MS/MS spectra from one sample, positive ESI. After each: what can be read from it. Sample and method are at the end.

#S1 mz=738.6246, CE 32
strong (>30%): 264.268 [C18H34N+]
medium (5-30%): 252.269 [C17H34N+] 282.279 [C18H36NO+] 558.561 [C38H72NO+ (loss of C6H12O6)] 738.625 [precursor]
weak (<5%): 67.054 81.070 82.065 95.086 109.102 236.238 266.284 312.324 560.578 576.570
Call: Likely the lipid HexCer 38:1;O2 (C44H85NO8, [M+H-H2O]+). Confidence 0.82. It comes off at 18.9 min.

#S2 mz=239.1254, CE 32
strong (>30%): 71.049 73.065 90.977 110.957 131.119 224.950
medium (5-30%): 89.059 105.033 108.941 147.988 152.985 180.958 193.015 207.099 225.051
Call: Fragments with one fitting formula: 89.059 C4H9O2+, 73.065 C4H9O+, 71.049 C4H7O+. Possible markers: 89.059 (polyethylene glycol unit). No confident formula. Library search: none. The spectrum may be mixed. It comes off at 18.8 min.

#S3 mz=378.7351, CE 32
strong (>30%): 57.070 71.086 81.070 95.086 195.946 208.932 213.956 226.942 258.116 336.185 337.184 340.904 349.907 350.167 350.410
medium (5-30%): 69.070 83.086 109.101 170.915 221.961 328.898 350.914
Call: Fragments with one fitting formula: 109.101 C8H13+, 95.086 C7H11+, 83.086 C6H11+, 81.070 C6H9+, 71.086 C5H11+, 69.070 C5H9+, 57.070 C4H9+. No confident formula. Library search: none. It comes off at 18.9 min.

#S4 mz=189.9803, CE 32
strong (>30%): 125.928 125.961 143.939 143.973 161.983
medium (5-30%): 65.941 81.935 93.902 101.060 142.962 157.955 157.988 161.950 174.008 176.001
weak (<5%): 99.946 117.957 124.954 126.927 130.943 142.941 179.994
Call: Reads as inorganic or metal-containing ion. Confidence 0.80. The spectrum may be mixed. It comes off at 18.9 min.

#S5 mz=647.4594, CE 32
strong (>30%): 647.458 [precursor]
medium (5-30%): 57.070 [C4H9+] 147.117 [C11H15+] 235.052 [C12H12O3P+] 291.114 [C16H20O3P+] 347.177 [C20H28O3P+] 441.291
weak (<5%): 71.935 71.944 91.055 [C7H7+] 133.101 [C10H13+] 159.020 [C6H8O3P+] 161.133 [C12H17+] 161.878 189.164 [C14H21+] 291.183 329.169 347.264 367.144 385.231 403.240 [C24H36O3P+] 591.398 [C38H56O3P+ (loss of C4H8)]
Call: Tentatively Irgafos 168, CC(C)(C)c1ccc(OP(Oc2ccc(C(C)(C)C)cc2C(C)(C)C)Oc2ccc(C(C)(C)C)cc2C(C)(C)C)c(C(C)(C)C)c1 (C42H63O3P, [M+H]+). Class: Benzene and substituted derivatives. Confidence 0.50. It comes off at 18.9 min.
Structure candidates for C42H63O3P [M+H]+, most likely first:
- Irgafos 168, CC(C)(C)c1ccc(OP(Oc2ccc(C(C)(C)C)cc2C(C)(C)C)Oc2ccc(C(C)(C)C)cc2C(C)(C)C)c(C(C)(C)C)c1, p=0.50
- tris(3,5-ditert-butylphenyl) phosphite, CC(C)(C)c1cc(OP(Oc2cc(C(C)(C)C)cc(C(C)(C)C)c2)Oc2cc(C(C)(C)C)cc(C(C)(C)C)c2)cc(C(C)(C)C)c1, p=0.07
- none of these, p=0.43

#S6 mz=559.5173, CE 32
strong (>30%): 559.518 [precursor]
medium (5-30%): 264.268 [C18H34N+] 265.272
weak (<5%): 139.867 302.792
Call: [M+Na]+ of C34H68N2O2; a weak lead is N-[2-(hexadecanoylamino)ethyl]hexadecanamide, CCCCCCCCCCCCCCCC(=O)NCCNC(=O)CCCCCCCCCCCCCCC or something close to it. Class: Fatty Acyls. This ion alone may not settle the call. Confidence 0.52. It comes off at 18.8 min.

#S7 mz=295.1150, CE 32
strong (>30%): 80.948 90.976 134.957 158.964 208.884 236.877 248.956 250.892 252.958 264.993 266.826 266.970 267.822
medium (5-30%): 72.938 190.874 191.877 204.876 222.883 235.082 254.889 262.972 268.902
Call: Reads as inorganic or metal-containing ion. Confidence 0.80. The spectrum may be mixed. It comes off at 18.8 min.

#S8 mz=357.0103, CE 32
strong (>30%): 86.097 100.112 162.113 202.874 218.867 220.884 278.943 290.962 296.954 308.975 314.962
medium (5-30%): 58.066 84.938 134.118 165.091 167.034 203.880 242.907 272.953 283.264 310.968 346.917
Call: Reads as inorganic or metal-containing ion. Confidence 0.80. It comes off at 18.9 min.

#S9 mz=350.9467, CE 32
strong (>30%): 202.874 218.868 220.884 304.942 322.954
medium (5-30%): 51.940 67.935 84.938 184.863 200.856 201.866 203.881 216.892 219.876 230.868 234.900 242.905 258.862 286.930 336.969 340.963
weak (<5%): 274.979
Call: Reads as inorganic or metal-containing ion. Confidence 0.80. The spectrum may be mixed. It comes off at 18.9 min.

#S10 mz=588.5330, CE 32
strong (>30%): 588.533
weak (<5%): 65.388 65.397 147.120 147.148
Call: The ion is C36H71NNaO3+. This ion alone may not settle the call. It comes off at 18.9 min.

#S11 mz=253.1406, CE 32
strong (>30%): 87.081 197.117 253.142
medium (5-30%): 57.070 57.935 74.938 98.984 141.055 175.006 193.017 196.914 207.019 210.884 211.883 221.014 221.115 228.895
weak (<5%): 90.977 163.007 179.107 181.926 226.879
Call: Fragments with one fitting formula: 87.081 C5H11O+, 57.070 C4H9+. No confident formula. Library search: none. The spectrum may be mixed. It comes off at 18.9 min.

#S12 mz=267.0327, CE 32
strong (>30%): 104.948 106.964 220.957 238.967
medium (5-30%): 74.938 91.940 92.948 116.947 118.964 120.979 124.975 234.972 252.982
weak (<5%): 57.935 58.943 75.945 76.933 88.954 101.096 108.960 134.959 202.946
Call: Reads as inorganic or metal-containing ion. Confidence 0.80. The spectrum may be mixed. It comes off at 18.9 min.

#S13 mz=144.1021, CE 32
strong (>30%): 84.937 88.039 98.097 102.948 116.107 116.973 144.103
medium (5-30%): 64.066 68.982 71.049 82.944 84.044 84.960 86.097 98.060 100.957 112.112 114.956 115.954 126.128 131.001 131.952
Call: The ion is C7H14NO2+. It comes off at 18.9 min.

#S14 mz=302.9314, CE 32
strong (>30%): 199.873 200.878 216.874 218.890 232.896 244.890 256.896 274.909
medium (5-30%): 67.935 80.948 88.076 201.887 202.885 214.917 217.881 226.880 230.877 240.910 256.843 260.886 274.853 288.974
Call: Reads as inorganic or metal-containing ion. Confidence 0.80. The spectrum may be mixed. It comes off at 18.9 min.

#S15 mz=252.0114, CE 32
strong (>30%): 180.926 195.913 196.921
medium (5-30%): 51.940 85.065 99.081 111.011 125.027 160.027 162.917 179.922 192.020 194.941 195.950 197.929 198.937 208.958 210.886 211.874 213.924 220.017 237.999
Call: Reads as inorganic or metal-containing ion. Confidence 0.80. It comes off at 18.9 min.

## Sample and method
Source: Homo sapiens
Instrument: Thermo Q Exactive HF-X Orbitrap
Preparation in this study: Seminal plasma (50 µL) extracted with methanol containing tryptophan-d5, dried, reconstituted in water-methanol; reversed-phase UPLC HSS T3 C18, Q Exactive HF-X Orbitrap.
Birth outcome: Not-live birth
Clinical group: low semen quality
Material: seminal plasma
This injection: chromatography: Reversed phase; Acquity UPLC HSS T3 C18 (100 x 2.1mm, 1.8um); seminal quality: LSQ
Dataset: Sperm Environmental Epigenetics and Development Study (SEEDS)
